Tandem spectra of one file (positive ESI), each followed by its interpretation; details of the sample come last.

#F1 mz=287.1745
105.0697 : 100 C8H9+
287.1748 : 65 C17H23N2O2+ precursor
116.0705 : 35 C5H10NO2+
70.0653 : 33 C4H8N+
86.0963 : 33 C5H12N+
143.1176 : 18 C7H15N2O+
129.1021 : 18 C6H13N2O+
72.0809 : 17 C4H10N+
263.9045 : 12
84.0808 : 11 C5H10N+
What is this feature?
Ion C17H23N2O2+, likely [M+H]+ of C17H22N2O2; structure open. Confidence 0.83. tR 2.0 min.

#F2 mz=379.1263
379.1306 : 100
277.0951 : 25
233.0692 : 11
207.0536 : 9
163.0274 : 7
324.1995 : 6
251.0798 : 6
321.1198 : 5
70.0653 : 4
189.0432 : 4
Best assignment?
Reads as metal adduct ion. Confidence 0.53. tR 2.1 min.

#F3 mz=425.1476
425.1480 : 100 C18H25N4O6S+ precursor
204.0434 : 72
108.0442 : 40 C6H6NO+
124.0867 : 38 C6H10N3+
75.0441 : 37 C3H7O2+
156.0111 : 26 C6H6NO2S+
94.0650 : 19 C6H8N+
238.1068 : 14 C12H16NO4+
124.0391 : 14 C6H6NO2+
302.0681 : 14 C12H16NO6S+
Best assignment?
Ion C18H25N4O6S+, likely [M+H]+ of C18H24N4O6S; structure open. Confidence 0.89. tR 2.1 min.
Possible structures for C18H24N4O6S [M+H]+ (probability): 21% Cc1cc(C)nc(NS(=O)(=O)c2ccc(NC3OC(C)C(O)C(O)C3O)cc2)n1 (in silico); 79% other

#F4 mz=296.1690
103.0388 : 100 C4H7O3+
89.0596 : 50 C4H9O2+
87.0440 : 36 C4H7O2+
131.0701 : 29 C6H11O3+
279.1430 : 20 C12H23O7+ loss of NH3
133.0857 : 18
177.1119 : 13 C8H17O4+
175.0963 : 13 C8H15O4+
147.0650 : 12 C6H11O4+
136.0755 : 9
Best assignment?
[M+NH4]+ of C12H22O7; best candidate, uncertain: 1,4,7,10,13,16-hexaoxacyclooctadecan-2-one, O=C1COCCOCCOCCOCCOCCO1. Confidence 0.66. tR 2.1 min.
Possible structures for C12H22O7 [M+NH4]+ (probability): 66% 1,4,7,10,13,16-hexaoxacyclooctadecan-2-one, O=C1COCCOCCOCCOCCOCCO1; 34% other

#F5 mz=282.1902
89.0596 : 100 C4H9O2+
133.0857 : 39
282.1907 : 26 C12H28NO6+ precursor
177.1119 : 22 C8H17O4+
223.1439 : 21
111.0915 : 7
87.0440 : 4
Which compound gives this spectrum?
[M+NH4]+ of C12H24O6, probably 18-Crown-6, C1COCCOCCOCCOCCOCCO1. Likely class: Organooxygen compounds. Confidence 0.78. tR 2.1 min.
Possible structures for C12H24O6 [M+NH4]+ (probability): 78% 18-Crown-6, C1COCCOCCOCCOCCOCCO1; 22% other

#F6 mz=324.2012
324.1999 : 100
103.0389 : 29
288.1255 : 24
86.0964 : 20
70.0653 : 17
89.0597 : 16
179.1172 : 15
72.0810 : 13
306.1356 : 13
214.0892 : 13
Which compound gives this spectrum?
By mass alone: 103.0389 C4H7O3+, 89.0597 C4H9O2+, 86.0964 C5H12N+, 72.0810 C4H10N+, 70.0653 C4H8N+. No confident formula. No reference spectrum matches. tR 2.1 min.

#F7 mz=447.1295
447.1302 : 100 C18H24N4NaO6S+ precursor
127.0364 : 30 C4H8NaO3+
262.1044 : 19
146.0687 : 6 C6H9N3Na+
343.0824 : 4 C14H16N4NaO3S+
145.0607 : 3 C5H9N2O3+
70.0654 : 3 C4H8N+
86.0964 : 2 C5H12N+
401.1092 : 2
187.1438 : 2 C9H19N2O2+
What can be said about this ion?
Ion C18H24N4NaO6S+, likely [M+Na]+ of C18H24N4O6S; structure open. Another ion of the same compound would help confirm this. Confidence 0.76. tR 2.1 min.

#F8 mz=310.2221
310.2209 : 100 C14H32NO6+ precursor
163.1228 : 34
89.0596 : 32 C4H9O2+
86.0964 : 18 C5H12N+
70.0653 : 16 C4H8N+
274.1275 : 14
133.0858 : 14
84.0807 : 12 C5H10N+
117.0545 : 11 C5H9O3+
72.0809 : 10 C4H10N+
What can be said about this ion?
Ion formula probably C14H32NO6+. This scan alone may not settle the call. Confidence 0.74. tR 2.2 min.

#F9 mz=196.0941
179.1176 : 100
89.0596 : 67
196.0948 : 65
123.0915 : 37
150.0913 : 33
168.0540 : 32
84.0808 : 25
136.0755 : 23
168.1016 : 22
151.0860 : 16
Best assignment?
Composition C8H15NNaO3+; not identified further. Another ion of the same compound would help confirm this. tR 2.2 min.

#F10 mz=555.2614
555.2619 : 100 C22H44NaO14+ precursor
393.2091 : 44 C16H34NaO9+
394.2122 : 4
What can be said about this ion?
Ion C22H44NaO14+, likely [M+Na]+ of C22H44O14; structure open. Confidence 0.78. tR 2.2 min.
Possible structures for C22H44O14 [M+Na]+ (probability): 18% OCCOCCOCCOCCOCCOCCOCCOCCOC1OC(CO)C(O)C(O)C1O (in silico); 82% other

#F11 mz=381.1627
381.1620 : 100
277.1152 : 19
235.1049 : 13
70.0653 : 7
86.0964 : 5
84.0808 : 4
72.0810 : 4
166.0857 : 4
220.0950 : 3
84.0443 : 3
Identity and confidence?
Losses from the precursor: C6H10O4 to 235.1049. By mass alone: 86.0964 C5H12N+, 84.0808 C5H10N+, 84.0443 C4H6NO+, 72.0810 C4H10N+, 70.0653 C4H8N+. Ranked ion formulas (unconfirmed): C18H25N2O7+ (score 0.11, explains 84%). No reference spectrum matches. tR 2.2 min.

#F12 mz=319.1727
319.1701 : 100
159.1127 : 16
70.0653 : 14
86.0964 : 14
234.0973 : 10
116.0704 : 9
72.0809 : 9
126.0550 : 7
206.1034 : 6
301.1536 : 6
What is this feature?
By mass alone: 126.0550 C6H8NO2+, 116.0704 C5H10NO2+, 86.0964 C5H12N+, 72.0809 C4H10N+, 70.0653 C4H8N+. No confident formula. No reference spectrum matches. tR 2.2 min.

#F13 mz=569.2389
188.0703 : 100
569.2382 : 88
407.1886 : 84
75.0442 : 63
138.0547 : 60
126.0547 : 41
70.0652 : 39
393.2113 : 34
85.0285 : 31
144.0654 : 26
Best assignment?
Losses from the precursor: C6H10O5 to 407.1886. By mass alone: 144.0654 C6H10NO3+, 85.0285 C4H5O2+, 75.0442 C3H7O2+, 70.0652 C4H8N+. No confident formula. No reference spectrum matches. tR 2.2 min.

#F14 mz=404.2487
87.0440 : 100 C4H7O2+
89.0596 : 18 C4H9O2+
131.0701 : 14 C6H11O3+
113.0595 : 10 C6H9O2+
133.0856 : 10
70.0653 : 10 C4H8N+
175.0963 : 8 C8H15O4+
73.0286 : 5 C3H5O2+
95.0491 : 5 C6H7O+
86.0964 : 4 C5H12N+
What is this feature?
Ion formula probably C16H38NO10+. Another ion of the same compound would help confirm this. Confidence 0.85. tR 2.2 min.

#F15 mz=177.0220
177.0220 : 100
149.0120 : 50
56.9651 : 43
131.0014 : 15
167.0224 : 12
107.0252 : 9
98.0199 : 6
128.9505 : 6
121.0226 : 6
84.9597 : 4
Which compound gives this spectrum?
Probably not a sample metabolite as such: calcium adduct ion, CaC8H9O2+. Confidence 0.67. tR 2.2 min.

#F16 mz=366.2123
348.2024 : 100 C17H26N5O3+ loss of H2O
330.1903 : 87 C17H24N5O2+ loss of 2 H2O
138.0547 : 64 C7H8NO2+
86.0964 : 61 C5H12N+
232.1176 : 58 C11H14N5O+
116.0704 : 46 C5H10NO2+
347.1675 : 31
95.0490 : 26 C6H7O+
196.0964 : 24 C10H14NO3+
168.0655 : 21 C8H10NO3+
What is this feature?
Ion C17H28N5O4+, likely [M+H]+ of C17H27N5O4; structure open. This scan alone may not settle the call. Confidence 0.80. tR 2.2 min.
Possible structures for C17H27N5O4 [M+H]+ (probability): 12% CCC(C)C(NC(=O)C(N)Cc1cnc[nH]1)C(=O)N1CCCC1C(=O)O; 12% CC(C)CC(NC(=O)C(N)Cc1cnc[nH]1)C(=O)N1CCCC1C(=O)O; 76% other

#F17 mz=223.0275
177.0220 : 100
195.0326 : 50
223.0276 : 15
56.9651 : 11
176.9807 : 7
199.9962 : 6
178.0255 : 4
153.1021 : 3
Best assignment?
Probably not a sample metabolite as such: calcium adduct ion, CaC9H11O4+. Confidence 0.56. tR 2.2 min.

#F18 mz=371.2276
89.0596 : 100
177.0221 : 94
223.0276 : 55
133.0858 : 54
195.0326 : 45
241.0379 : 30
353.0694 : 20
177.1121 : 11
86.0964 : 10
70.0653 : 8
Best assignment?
[M+H]+ of C16H34O9; best candidate, uncertain: Octaethylene glycol, OCCOCCOCCOCCOCCOCCOCCOCCO. Some main peaks are unassigned, so the spectrum may be mixed. tR 2.2 min.

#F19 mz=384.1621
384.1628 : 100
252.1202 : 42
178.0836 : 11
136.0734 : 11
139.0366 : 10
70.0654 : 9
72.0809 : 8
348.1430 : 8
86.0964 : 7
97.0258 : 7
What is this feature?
Losses from the precursor: 2 H2O to 348.1430, C5H8O4 to 252.1202. By mass alone: 86.0964 C5H12N+, 72.0809 C4H10N+, 70.0654 C4H8N+. Ranked ion formulas (unconfirmed): C16H27NNaO8+ (score 0.23, explains 100%). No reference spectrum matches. tR 2.3 min.

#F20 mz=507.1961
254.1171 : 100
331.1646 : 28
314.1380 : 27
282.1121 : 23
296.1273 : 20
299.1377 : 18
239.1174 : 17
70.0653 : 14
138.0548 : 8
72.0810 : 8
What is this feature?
Losses from the precursor: C6H8O6 to 331.1646. By mass alone: 72.0810 C4H10N+, 70.0653 C4H8N+. Ranked ion formulas (unconfirmed): C24H31N2O10+ (score 0.12, explains 96%). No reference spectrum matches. tR 2.3 min.

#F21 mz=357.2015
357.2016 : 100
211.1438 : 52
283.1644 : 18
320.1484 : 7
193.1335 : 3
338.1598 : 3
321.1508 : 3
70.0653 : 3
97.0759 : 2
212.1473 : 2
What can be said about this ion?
Losses from the precursor: C6H10O4 to 211.1438. By mass alone: 70.0653 C4H8N+. Ranked ion formulas (unconfirmed): C17H29N2O6+ (score 0.13, explains 79%). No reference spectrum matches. tR 2.3 min.

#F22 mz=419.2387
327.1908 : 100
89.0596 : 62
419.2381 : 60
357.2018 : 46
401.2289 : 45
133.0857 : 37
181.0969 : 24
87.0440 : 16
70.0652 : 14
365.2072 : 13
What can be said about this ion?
Losses from the precursor: H2O to 401.2289, 3 H2O to 365.2072. Ranked ion formulas (unconfirmed): C19H35N2O8+ (score 0.59, explains 94%). The first would be C19H34N2O8 as [M+H]+. Assuming C19H35N2O8+: fragment formulas: 401.2289 C19H33N2O7+, 365.2072 C19H29N2O5+, 357.2018 C17H29N2O6+, 327.1908 C16H27N2O5+, 181.0969 C9H13N2O2+, 89.0596 C4H9O2+, 87.0440 C4H7O2+, 70.0652 C4H8N+. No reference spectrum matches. tR 2.3 min.

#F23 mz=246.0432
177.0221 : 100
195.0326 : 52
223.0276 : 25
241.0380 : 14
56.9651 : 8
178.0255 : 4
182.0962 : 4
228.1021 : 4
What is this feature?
Probably not a sample metabolite as such: calcium adduct ion, CaC11H12NO3+. Confidence 0.63. tR 2.3 min.

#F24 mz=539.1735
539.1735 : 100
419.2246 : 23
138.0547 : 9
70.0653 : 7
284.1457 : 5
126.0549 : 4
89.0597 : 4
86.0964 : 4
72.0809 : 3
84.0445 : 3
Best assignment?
By mass alone: 89.0597 C4H9O2+, 86.0964 C5H12N+, 84.0445 C4H6NO+, 72.0809 C4H10N+, 70.0653 C4H8N+. No confident formula. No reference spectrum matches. tR 2.3 min.

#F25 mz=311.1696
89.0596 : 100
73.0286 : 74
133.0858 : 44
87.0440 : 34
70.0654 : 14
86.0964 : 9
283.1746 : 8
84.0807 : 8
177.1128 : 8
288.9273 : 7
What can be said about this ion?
By mass alone: 89.0596 C4H9O2+, 87.0440 C4H7O2+, 86.0964 C5H12N+, 84.0807 C5H10N+, 73.0286 C3H5O2+, 70.0654 C4H8N+. Ranked ion formulas (unconfirmed): C14H23N4O4+ (score 0.10, explains 96%). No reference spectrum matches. tR 2.3 min.

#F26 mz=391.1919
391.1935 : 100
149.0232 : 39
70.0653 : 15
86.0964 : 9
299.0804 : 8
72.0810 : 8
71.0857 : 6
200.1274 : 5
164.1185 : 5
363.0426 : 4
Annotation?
By mass alone: 86.0964 C5H12N+, 72.0810 C4H10N+, 71.0857 C5H11+, 70.0653 C4H8N+. No confident formula. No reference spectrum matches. tR 2.3 min.

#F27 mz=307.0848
307.0851 : 100 C13H15N4O3S+ precursor
204.0436 : 40 C6H10N3O3S+
124.0868 : 37 C6H10N3+ (piece *Nc1nc(C)cc(C)n1)
184.0061 : 24 C7H6NO3S+ (piece *S(=O)(=O)c1ccc(NC=O)cc1)
241.1081 : 17 C13H13N4O+ loss of H2O2S
123.0789 : 12 C6H9N3+•
136.0392 : 11 C7H6NO2+
148.0504 : 10 C7H6N3O+
120.0442 : 9 C7H6NO+ (piece *c1ccc(NC=O)cc1)
93.0334 : 6 C6H5O+
Identity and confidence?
[M+H]+ of C13H14N4O3S, probably Cc1cc(C)nc(NS(=O)(=O)c2ccc(NC=O)cc2)n1. Confidence 0.73. tR 2.3 min.
Possible structures for C13H14N4O3S [M+H]+ (probability): 73% Cc1cc(C)nc(NS(=O)(=O)c2ccc(NC=O)cc2)n1; 27% other

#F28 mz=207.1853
207.1854 : 100 C13H23N2+ precursor
137.1072 : 47 C8H13N2+ loss of C5H10
184.9691 : 13
71.0857 : 9 C5H11+
84.9597 : 7
151.1228 : 3 C9H15N2+ loss of C4H8
174.9847 : 3
143.9965 : 2
84.0807 : 2 C5H10N+
112.0756 : 2
Identity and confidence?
Ion C13H23N2+, likely [M+H]+ of C13H22N2; structure open. Confidence 0.73. tR 2.3 min.

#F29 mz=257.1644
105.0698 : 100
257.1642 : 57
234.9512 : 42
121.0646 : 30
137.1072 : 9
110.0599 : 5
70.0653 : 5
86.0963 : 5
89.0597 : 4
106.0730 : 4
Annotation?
By mass alone: 137.1072 C8H13N2+, 105.0698 C8H9+. No confident formula. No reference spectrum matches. tR 2.3 min.

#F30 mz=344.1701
89.0596 : 100 C4H9O2+
172.0966 : 65 C8H14NO3+
133.0857 : 64
100.0756 : 30 C5H10NO+
344.1683 : 29 C16H26NO7+ precursor
198.1123 : 25 C10H16NO3+
327.2000 : 24
215.1151 : 19
70.0653 : 15 C4H8N+
177.1122 : 14 C8H17O4+
Which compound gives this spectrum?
Ion formula probably C16H26NO7+. Confidence 0.59. tR 2.3 min.

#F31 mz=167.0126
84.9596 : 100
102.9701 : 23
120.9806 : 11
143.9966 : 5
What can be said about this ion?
Reads as inorganic or metal-containing ion. Confidence 0.80. tR 2.3 min.

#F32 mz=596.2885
596.2882 : 100 C27H42N5O10+ precursor
393.2092 : 38
138.0553 : 7 C7H8NO2+
70.0653 : 4 C4H8N+
126.0545 : 4 C6H8NO2+
86.0964 : 3 C5H12N+
394.2115 : 3
109.0757 : 3 C6H9N2+
72.0810 : 2 C4H10N+
75.0443 : 2
Identity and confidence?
Ion formula probably C27H42N5O10+. This scan alone may not settle the call. Confidence 0.63. tR 2.3 min.

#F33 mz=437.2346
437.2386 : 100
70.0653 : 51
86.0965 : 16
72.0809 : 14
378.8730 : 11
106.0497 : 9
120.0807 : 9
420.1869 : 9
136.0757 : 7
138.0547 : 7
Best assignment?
By mass alone: 120.0807 C8H10N+, 106.0497 C3H8NO3+, 86.0965 C5H12N+, 72.0809 C4H10N+, 70.0653 C4H8N+. No confident formula. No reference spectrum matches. tR 2.3 min.

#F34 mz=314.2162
103.0752 : 100 C5H11O2+ (piece *CCOCCOC)
89.0596 : 78 C4H9O2+
59.0495 : 72 C3H7O+
133.0857 : 45
297.1898 : 34 C13H29O7+ loss of NH3
147.1014 : 27 C7H15O3+ (piece *CCOCCOCCOC)
255.1125 : 14
177.1120 : 11
70.0653 : 11
140.1068 : 8
Best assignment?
[M+NH4]+ of C13H28O7, probably hexaethylene glycol monomethyl ether, COCCOCCOCCOCCOCCOCCO. Confidence 0.77. tR 2.4 min.
Possible structures for C13H28O7 [M+NH4]+ (probability): 77% hexaethylene glycol monomethyl ether, COCCOCCOCCOCCOCCOCCO; 23% other

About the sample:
Species: Homo sapiens
Instrument: Q Exactive
Study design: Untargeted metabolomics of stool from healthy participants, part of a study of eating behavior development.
This injection: material: stool; extract: ethanol-water (9:1); clinical group: healthy; method: C18 RP-UHPLC, Q Exactive, positive mode
Data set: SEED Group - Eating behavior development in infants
Keywords: Metabolomics
